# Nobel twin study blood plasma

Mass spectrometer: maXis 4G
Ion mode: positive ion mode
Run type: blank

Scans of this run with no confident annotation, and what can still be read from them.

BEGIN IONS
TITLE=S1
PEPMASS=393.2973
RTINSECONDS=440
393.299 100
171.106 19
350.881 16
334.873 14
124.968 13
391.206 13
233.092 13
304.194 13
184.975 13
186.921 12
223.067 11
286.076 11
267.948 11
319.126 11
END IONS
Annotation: Ion formula C22H42NaO4+; adduct and structure open. This ion alone may not settle the call. Some main peaks are unassigned, so the spectrum may be mixed.

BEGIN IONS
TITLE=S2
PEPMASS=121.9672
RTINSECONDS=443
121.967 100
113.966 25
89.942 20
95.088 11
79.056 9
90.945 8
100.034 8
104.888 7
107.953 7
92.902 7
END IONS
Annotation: Likely inorganic or metal-containing ion. Estimated probability 0.65.

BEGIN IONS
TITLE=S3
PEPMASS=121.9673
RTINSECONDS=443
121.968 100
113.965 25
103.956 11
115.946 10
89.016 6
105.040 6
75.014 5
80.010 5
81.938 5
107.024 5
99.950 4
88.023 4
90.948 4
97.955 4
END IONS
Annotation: Likely inorganic or metal-containing ion. Estimated probability 0.65.

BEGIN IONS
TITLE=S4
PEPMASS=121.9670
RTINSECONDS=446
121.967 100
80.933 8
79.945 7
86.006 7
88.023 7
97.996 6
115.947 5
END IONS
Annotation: Likely inorganic or metal-containing ion. This scan alone may not settle the call. Estimated probability 0.75.

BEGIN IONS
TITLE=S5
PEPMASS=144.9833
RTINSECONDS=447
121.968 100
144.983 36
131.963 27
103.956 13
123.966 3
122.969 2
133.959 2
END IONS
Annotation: Ion formula probably C5H2N2NaS+. The call may need more than this one scan. Some main peaks are unassigned, so the spectrum may be mixed.

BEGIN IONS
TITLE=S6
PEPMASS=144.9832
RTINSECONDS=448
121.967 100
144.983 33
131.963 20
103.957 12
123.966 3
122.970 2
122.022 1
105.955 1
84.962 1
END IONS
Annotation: Ion formula probably C5H2N2NaS+. The call may need more than this one scan. Some main peaks are unassigned, so the spectrum may be mixed.

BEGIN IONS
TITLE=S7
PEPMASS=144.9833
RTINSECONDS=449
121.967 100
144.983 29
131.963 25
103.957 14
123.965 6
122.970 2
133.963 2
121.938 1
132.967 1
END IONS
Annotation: Ion formula probably C5H2N2NaS+. The call may need more than this one scan. Some main peaks are unassigned, so the spectrum may be mixed.

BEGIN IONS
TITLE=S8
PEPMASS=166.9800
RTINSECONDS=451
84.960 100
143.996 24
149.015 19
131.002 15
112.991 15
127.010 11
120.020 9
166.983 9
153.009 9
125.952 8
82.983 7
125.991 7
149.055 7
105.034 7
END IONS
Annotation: Reads as iron adduct ion (FeC6H7O2+). This scan alone may not settle the call. Estimated probability 0.88.

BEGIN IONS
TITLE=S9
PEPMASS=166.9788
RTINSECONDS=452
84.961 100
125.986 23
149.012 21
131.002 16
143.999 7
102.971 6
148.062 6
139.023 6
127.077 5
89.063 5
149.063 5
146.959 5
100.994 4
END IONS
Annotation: Reads as iron adduct ion (FeC6H7O2+). Estimated probability 0.90.

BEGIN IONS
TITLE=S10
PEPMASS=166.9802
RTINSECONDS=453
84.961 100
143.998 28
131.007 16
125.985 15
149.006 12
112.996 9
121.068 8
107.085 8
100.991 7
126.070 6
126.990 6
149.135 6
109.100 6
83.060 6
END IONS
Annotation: Reads as iron adduct ion (FeC6H7O2+). This scan alone may not settle the call. Estimated probability 0.88.

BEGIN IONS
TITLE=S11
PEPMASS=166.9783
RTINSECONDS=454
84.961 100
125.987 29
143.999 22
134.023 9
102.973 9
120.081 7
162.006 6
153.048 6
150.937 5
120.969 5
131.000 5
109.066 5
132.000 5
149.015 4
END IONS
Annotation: Reads as iron adduct ion (FeC6H7O2+). Estimated probability 0.90.

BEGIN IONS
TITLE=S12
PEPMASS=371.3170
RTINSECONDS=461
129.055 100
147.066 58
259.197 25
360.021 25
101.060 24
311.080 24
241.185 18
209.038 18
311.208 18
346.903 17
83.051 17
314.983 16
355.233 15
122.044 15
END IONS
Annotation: Ion formula C22H43O4+; adduct and structure open. This scan alone may not settle the call. Some main peaks are unassigned, so the spectrum may be mixed.

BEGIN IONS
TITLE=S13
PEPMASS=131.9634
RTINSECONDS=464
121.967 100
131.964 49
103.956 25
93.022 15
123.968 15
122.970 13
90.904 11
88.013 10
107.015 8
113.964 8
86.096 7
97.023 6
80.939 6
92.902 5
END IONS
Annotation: Likely inorganic or metal-containing ion. Estimated probability 0.80.

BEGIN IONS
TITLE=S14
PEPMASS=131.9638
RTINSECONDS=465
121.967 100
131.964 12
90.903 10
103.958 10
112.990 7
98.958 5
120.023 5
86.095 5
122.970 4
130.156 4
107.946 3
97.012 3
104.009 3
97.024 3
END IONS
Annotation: Likely inorganic or metal-containing ion. Estimated probability 0.80.

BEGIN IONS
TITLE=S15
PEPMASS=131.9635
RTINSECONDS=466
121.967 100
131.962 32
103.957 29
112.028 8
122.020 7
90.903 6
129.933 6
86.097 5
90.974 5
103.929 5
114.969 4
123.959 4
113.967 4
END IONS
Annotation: Likely inorganic or metal-containing ion. Estimated probability 0.80.

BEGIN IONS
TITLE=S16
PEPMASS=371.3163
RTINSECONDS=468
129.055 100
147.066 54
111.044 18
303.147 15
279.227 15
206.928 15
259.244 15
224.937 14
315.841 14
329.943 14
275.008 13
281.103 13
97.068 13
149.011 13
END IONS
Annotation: Ion formula probably C22H43O4+. Some main peaks are unassigned, so the spectrum may be mixed.

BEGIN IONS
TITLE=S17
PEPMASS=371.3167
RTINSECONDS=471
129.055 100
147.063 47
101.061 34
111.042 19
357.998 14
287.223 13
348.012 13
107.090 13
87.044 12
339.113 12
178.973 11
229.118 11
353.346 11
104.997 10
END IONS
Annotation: Ion formula C22H43O4+; adduct and structure open.

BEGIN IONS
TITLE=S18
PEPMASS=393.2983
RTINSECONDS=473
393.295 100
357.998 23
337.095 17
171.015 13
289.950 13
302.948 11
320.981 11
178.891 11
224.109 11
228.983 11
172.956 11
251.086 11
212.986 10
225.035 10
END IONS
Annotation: Ion formula C22H42NaO4+; adduct and structure open. This ion alone may not settle the call. Some main peaks are unassigned, so the spectrum may be mixed.

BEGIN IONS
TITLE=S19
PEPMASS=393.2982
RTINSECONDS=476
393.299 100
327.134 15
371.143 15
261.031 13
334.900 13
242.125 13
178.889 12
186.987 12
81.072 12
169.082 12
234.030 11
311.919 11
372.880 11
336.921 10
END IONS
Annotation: Ion formula probably C22H42NaO4+. This ion alone may not settle the call. Some main peaks are unassigned, so the spectrum may be mixed.

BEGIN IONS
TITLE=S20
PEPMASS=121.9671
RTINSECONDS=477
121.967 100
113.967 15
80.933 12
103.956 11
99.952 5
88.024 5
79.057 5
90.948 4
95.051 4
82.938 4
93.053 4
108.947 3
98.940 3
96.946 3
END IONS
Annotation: Likely inorganic or metal-containing ion. Estimated probability 0.65.

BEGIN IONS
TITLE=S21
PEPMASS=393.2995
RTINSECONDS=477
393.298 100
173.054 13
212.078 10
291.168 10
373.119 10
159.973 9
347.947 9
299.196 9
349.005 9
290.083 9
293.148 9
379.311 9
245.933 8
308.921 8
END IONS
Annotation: Ion formula probably C22H42NaO4+. This ion alone may not settle the call.

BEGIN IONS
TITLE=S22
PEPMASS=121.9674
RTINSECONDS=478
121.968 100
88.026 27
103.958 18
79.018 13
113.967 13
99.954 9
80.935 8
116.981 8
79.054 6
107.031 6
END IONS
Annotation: Likely inorganic or metal-containing ion. Estimated probability 0.80.

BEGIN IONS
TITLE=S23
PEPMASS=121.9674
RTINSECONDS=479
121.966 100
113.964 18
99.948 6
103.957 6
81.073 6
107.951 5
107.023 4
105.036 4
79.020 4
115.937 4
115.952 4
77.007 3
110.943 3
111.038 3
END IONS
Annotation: Likely inorganic or metal-containing ion. Estimated probability 0.65.

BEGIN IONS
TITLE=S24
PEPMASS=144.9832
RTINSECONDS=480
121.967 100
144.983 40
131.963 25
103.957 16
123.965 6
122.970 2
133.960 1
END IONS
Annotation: Ion formula probably C5H2N2NaS+. The call may need more than this one scan. Some main peaks are unassigned, so the spectrum may be mixed.

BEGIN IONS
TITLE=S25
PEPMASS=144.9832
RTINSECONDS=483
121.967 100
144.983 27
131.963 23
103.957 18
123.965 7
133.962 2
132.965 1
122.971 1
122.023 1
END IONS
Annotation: Likely inorganic or metal-containing ion. This scan alone may not settle the call. Estimated probability 0.56.

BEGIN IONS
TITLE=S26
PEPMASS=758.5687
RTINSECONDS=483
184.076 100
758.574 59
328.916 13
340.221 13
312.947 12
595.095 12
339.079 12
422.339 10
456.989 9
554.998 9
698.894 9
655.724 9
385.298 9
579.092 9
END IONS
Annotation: Likely formula C42H80NO8P ([M+H]+, ion C42H81NO8P+). Likely class: Glycerophospholipids. Estimated probability 0.80.
Annotated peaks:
- 758.574 = C42H81NO8P+ (precursor)
- 422.339 = C22H49NO4P+
- 184.076 = C12H10NO+

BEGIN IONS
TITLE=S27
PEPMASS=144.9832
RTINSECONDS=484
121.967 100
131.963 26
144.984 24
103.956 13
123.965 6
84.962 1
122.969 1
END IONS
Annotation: Ion formula probably C5H2N2NaS+. The call may need more than this one scan. Some main peaks are unassigned, so the spectrum may be mixed.

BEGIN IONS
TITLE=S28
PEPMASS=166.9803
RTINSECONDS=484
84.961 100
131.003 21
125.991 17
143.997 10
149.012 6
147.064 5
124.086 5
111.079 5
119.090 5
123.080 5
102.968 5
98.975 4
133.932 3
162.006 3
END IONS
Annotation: Reads as iron adduct ion (FeC6H7O2+). Estimated probability 0.90.

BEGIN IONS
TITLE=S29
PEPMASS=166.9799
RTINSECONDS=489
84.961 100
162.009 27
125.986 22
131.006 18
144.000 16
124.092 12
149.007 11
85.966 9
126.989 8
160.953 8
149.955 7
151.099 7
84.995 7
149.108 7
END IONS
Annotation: Reads as iron adduct ion (FeC6H7O2+). This scan alone may not settle the call. Estimated probability 0.88.
